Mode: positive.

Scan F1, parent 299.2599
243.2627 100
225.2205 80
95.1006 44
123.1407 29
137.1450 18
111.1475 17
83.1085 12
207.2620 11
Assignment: Ion formula probably C18H35O3+. This scan alone may not settle the call. Some main peaks are unassigned, so the spectrum may be mixed. Retention 22.9 min.

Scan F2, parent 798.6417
738.6191 100 C44H85NO5P+ (loss of C2H4O2)
184.0303 72 C8H9O3P+•
657.6273 33
739.6202 33
737.5894 13 C44H82O6P+ (loss of C2H7NO)
532.4449 4
Assignment: Probably PC O-38:3, C46H88NO7P, as [M+H]+. This scan alone may not settle the call. Retention 22.9 min.

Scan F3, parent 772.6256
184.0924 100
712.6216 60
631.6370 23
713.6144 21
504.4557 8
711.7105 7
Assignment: Ion formula probably C44H87NO7P+. Retention 23.0 min.

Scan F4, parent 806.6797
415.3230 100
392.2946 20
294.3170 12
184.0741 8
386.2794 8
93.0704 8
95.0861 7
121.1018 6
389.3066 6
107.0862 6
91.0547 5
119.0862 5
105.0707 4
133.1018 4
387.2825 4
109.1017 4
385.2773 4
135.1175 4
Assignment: Small ions: 121.1018 C9H13+, 119.0862 C9H11+, 107.0862 C8H11+, 95.0861 C7H11+, 93.0704 C7H9+, 91.0547 C7H7+. Retention 23.0 min.

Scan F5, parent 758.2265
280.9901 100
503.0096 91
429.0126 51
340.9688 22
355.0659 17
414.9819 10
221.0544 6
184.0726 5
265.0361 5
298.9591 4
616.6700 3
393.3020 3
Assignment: Reads as siloxane background ion. This scan alone may not settle the call. Retention 23.0 min.

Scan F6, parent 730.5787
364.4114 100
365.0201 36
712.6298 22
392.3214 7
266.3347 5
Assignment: Ion formula probably C41H81NO7P+. This scan alone may not settle the call. Some main peaks are unassigned, so the spectrum may be mixed. Retention 23.1 min.

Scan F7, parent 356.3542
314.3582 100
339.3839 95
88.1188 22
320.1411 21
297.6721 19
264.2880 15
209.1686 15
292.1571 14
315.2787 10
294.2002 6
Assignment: Ion formula probably C22H46NO2+. Retention 23.1 min.

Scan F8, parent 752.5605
164.0095 100 C2H8NNaO4P+
709.5191 96 C39H75NaO7P+ (loss of C2H5N)
120.9669 60
279.2701 44 C19H35O+
589.5593 34 C39H73O3+
469.2720 31 C23H43NaO6P+
611.5414 25 C39H72NaO3+
145.9987 14 C2H6NNaO3P+
752.5611 13 C41H80NNaO7P+ (precursor)
95.0861 10 C7H11+
121.1019 9 C9H13+
184.0745 9
386.2455 9 C18H38NNaO4P+
97.0654 9 C6H9O+
135.1178 9 C10H15+
97.1018 8 C7H13+
109.1019 8 C8H13+
417.2404 8 C19H39NaO6P+
Assignment: Ion formula probably C41H80NNaO7P+. Class: Glycerophospholipids. This scan alone may not settle the call. Retention 23.1 min.

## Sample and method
Species: Homo sapiens
MS platform: LTQ Orbitrap Velos
Treatment: viral protein NSP12 plasmid
Material: cells
Time: 48 h
Strain: HEK293T
Project: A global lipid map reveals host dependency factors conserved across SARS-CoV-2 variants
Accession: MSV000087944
